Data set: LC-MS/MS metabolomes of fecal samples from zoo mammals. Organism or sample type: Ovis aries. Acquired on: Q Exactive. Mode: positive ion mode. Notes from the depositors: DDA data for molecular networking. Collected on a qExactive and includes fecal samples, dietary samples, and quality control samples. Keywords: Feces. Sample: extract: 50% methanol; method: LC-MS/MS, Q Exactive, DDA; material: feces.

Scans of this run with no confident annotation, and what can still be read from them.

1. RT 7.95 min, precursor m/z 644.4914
73.0645 3
79.9162 2
87.0443 5 C4H7O2+
89.0597 100 C4H9O2+
133.0859 74 C6H13O3+
177.1118 13 C8H17O4+
Assignment: C32H70NO11+; most likely C32H66O11 as [M+NH4]+. No structure assigned. Class: Organooxygen compounds.
Ranked candidates for C32H66O11 [M+NH4]+: CCCCCCCCCCCCOCCOCCOCCOCCOCCOCCOCCOCCOCCOCCO, p=37%; CC(C)CC(C)CC(CC(C)C)OCCOCCOCCOCCOCCOCCOCCOCCOCCOCCO, p=6%; CCCCCCCCCCC(C)OCCOCCOCCOCCOCCOCCOCCOCCOCCOCCO (in silico), p=4%; something else, p=53%

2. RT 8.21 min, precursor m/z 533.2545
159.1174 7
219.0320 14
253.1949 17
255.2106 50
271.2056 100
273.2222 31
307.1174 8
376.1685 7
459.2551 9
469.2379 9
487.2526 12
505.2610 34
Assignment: Candidate ion formulas, none certain: C31H38N2O4P+ (score 0.22, explains 95%). Mass differences fit CO to 505.2610. Small ions: 159.1174 C12H15+.

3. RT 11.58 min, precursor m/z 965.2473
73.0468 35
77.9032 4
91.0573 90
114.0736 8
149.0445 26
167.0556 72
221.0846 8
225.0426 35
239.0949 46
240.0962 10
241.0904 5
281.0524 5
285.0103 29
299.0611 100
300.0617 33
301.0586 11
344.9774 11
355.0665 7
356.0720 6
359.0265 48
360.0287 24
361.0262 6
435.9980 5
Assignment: Reads as siloxane background ion.

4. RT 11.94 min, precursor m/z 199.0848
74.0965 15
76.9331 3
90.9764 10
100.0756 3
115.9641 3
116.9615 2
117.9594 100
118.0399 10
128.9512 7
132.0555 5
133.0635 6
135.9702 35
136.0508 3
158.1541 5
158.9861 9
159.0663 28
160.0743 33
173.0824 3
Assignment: Small ions: 159.0663 C8H7N4+, 132.0555 C7H6N3+, 74.0965 C4H12N+.

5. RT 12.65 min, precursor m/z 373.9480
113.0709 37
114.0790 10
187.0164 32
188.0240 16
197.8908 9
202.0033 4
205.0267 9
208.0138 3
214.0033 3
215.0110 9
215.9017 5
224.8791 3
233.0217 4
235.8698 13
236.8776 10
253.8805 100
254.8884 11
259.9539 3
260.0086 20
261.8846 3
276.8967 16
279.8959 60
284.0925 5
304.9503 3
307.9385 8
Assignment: Reads as inorganic or metal-containing ion.
